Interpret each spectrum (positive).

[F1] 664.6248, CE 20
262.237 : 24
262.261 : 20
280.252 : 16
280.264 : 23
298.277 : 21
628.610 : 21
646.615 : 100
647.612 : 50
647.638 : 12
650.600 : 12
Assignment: Likely the lipid Cer 42:2;O3 (C42H81NO4, [M+H]+). It comes off at 327 s.

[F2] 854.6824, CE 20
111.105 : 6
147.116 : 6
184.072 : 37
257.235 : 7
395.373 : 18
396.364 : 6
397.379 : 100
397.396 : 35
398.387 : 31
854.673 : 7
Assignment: Low-mass fragments fit 147.116 C11H15+. No formula scored well. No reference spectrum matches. It comes off at 336 s.

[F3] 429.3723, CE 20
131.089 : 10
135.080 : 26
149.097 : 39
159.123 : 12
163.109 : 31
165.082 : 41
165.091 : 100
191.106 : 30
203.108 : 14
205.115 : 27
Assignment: The ion is C29H49O2+. This scan alone may not settle the call. It comes off at 323 s.

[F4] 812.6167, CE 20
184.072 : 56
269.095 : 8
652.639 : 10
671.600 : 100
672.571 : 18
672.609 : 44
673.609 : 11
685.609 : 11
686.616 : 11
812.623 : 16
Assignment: Best ion formula, uncertain: C46H87NO8P+. This scan alone may not settle the call. (p = 0.80). It comes off at 320 s.
Fragment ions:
- m/z 184.072 C5H15NO4P+
- m/z 652.639 C45H82NO+
- m/z 671.600 C44H79O4+
- m/z 672.571 C39H79NO5P+
- m/z 672.609 C40H83NO4P+
- m/z 685.609 C45H81O4+
- m/z 812.623 C46H87NO8P+ (precursor)

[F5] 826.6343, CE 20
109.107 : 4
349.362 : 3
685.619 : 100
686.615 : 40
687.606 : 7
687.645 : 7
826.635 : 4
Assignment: The ion is C47H89NO8P+. It comes off at 335 s.

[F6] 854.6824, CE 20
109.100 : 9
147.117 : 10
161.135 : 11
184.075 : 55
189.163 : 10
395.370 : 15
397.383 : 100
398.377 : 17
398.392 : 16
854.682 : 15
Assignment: Low-mass fragments fit 147.117 C11H15+. No formula scored well. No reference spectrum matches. It comes off at 336 s.

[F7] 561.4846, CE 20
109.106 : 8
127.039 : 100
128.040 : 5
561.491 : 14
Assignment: Best ion formula, uncertain: C36H65O4+. This scan alone may not settle the call. (p = 0.79). It comes off at 328 s.
Fragment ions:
- m/z 127.039 C6H7O3+
- m/z 561.491 C36H65O4+ (precursor)

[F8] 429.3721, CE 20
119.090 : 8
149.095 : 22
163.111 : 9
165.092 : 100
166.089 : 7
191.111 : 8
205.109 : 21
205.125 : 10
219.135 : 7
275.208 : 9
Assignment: The ion is C29H49O2+. This scan alone may not settle the call. It comes off at 319 s.

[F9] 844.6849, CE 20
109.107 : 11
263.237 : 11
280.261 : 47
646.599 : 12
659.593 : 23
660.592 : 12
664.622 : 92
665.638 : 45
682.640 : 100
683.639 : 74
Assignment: The ion is C48H94NO10+. This scan alone may not settle the call. It comes off at 318 s.

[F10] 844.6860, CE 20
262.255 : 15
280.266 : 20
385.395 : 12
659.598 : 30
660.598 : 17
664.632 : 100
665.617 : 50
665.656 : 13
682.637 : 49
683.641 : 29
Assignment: The ion is C48H94NO10+. This scan alone may not settle the call. It comes off at 320 s.

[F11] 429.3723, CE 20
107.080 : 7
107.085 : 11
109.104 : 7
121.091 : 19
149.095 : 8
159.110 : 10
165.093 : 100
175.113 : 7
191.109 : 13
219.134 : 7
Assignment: The ion is C29H49O2+. This scan alone may not settle the call. It comes off at 325 s.

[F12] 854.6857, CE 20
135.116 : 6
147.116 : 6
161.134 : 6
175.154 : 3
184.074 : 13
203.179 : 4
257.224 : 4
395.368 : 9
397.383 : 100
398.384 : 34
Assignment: CCC=CCC=CCC=CCCCCCCCC(=O)OCC1OC(OC2CCC3(C)C(=CCC4C3CCC3(C)C(C(C)CCC(CC)C(C)C)CCC43)C2)C(O)C(O)C1O or a close isomer (C53H88O7, [M+NH4]+). Class: Steroids and steroid derivatives. This scan alone may not settle the call. (p = 0.93). It comes off at 337 s.
Candidates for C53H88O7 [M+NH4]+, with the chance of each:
- CCC=CCC=CCC=CCCCCCCCC(=O)OCC1OC(OC2CCC3(C)C(=CCC4C3CCC3(C)C(C(C)CCC(CC)C(C)C)CCC43)C2)C(O)C(O)C1O (24%)
- none of these (76%)
Fragment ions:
- m/z 203.179 C15H23+
- m/z 395.368 C29H47+
- m/z 397.383 C29H49+

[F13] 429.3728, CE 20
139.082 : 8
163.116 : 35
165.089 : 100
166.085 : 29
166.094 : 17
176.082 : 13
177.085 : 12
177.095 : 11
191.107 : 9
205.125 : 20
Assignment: The ion is C29H49O2+. Much of the strong signal is not assigned to this ion. It comes off at 321 s.

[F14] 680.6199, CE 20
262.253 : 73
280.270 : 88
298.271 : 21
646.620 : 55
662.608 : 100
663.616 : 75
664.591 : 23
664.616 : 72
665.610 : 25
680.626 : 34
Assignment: Best ion formula, uncertain: C42H82NO5+. It comes off at 316 s.

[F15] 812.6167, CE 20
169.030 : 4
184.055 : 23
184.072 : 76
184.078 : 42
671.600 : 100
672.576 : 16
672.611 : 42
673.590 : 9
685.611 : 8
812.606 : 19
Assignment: Best ion formula, uncertain: C46H87NO8P+. It comes off at 321 s.

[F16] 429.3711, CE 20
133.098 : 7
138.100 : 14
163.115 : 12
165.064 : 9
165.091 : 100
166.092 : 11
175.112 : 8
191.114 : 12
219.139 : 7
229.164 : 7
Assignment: Best ion formula, uncertain: C29H49O2+. (p = 0.53). It comes off at 325 s.
Fragment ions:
- m/z 165.091 C10H13O2+
- m/z 175.112 C12H15O+

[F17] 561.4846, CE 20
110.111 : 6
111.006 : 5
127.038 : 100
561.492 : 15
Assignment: Best ion formula, uncertain: C36H65O4+. (p = 0.81). It comes off at 329 s.
Fragment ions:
- m/z 127.038 C6H7O3+
- m/z 561.492 C36H65O4+ (precursor)

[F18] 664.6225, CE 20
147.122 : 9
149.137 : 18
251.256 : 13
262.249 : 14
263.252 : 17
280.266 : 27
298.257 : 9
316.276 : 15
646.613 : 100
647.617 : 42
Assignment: Likely formula C42H81NO4 ([M+H]+, ion C42H82NO4+). It comes off at 327 s.

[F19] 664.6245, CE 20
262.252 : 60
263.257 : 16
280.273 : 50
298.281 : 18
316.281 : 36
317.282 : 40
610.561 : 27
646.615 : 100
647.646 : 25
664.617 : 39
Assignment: Likely the lipid Cer 42:2;O3 (C42H81NO4, [M+H]+). It comes off at 328 s.

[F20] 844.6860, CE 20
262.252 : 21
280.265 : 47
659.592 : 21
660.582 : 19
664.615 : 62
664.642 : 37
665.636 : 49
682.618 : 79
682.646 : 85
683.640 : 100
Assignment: Likely the lipid HexCer 42:1;O4 (C48H93NO10, [M+H]+). (p = 0.75). It comes off at 319 s.
Fragment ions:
- m/z 262.252 C18H32N+
- m/z 280.265 C18H34NO+
- m/z 664.615 C46H80O2+•
- m/z 664.642 C46H82NO+

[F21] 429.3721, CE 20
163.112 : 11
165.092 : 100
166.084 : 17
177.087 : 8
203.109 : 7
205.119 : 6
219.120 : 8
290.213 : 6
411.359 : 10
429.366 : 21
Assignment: The ion is C29H49O2+. This scan alone may not settle the call. It comes off at 320 s.

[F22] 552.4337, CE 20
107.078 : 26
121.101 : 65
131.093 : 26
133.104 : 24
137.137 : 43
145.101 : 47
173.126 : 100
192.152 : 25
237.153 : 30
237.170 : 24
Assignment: Low-mass fragments fit 145.101 C11H13+, 121.101 C9H13+. No formula scored well. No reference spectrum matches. It comes off at 326 s.

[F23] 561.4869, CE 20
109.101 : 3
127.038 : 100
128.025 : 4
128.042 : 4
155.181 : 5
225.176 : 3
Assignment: Best ion formula, uncertain: C36H65O4+. This scan alone may not settle the call. It comes off at 331 s.

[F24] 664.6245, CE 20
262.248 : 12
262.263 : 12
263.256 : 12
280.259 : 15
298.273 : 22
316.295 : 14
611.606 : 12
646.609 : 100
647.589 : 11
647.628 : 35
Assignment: The ion is C42H82NO4+. This scan alone may not settle the call. It comes off at 328 s.

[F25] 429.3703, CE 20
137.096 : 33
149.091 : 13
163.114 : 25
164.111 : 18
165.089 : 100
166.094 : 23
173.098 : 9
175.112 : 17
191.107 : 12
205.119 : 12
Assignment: The ion is C29H49O2+. This scan alone may not settle the call. Much of the strong signal is not assigned to this ion. It comes off at 323 s.

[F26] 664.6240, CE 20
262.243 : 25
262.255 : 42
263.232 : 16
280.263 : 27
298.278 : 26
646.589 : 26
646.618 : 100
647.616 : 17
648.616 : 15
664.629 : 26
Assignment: Best ion formula, uncertain: C42H82NO4+. This scan alone may not settle the call. It comes off at 329 s.

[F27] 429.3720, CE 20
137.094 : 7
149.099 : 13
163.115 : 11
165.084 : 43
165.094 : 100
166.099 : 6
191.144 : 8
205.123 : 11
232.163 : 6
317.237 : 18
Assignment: Best ion formula, uncertain: C29H49O2+. Much of the strong signal is not assigned to this ion. It comes off at 322 s.

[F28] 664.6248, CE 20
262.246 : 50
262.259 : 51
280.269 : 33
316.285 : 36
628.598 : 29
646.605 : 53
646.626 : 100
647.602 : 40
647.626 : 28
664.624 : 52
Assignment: The ion is C42H82NO4+. This scan alone may not settle the call. Much of the strong signal is not assigned to this ion. It comes off at 327 s.

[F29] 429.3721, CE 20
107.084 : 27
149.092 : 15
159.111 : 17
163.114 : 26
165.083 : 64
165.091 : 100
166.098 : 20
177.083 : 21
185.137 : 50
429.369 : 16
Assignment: The ion is C29H49O2+. Much of the strong signal is not assigned to this ion. It comes off at 324 s.

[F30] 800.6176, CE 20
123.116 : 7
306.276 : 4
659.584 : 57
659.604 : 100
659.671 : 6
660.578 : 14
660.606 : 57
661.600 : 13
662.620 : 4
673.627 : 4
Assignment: The ion is C45H87NO8P+. It comes off at 330 s.

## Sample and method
Listed for the study as a whole: Oryza sativa, blank sample, Lactuca sativa var. capitata, Allium cepa
Instrument: Waters Xevo G2 Q-Tof
Sample: tissue: leaf, stem; organism: Lactuca sativa var. capitata
Study: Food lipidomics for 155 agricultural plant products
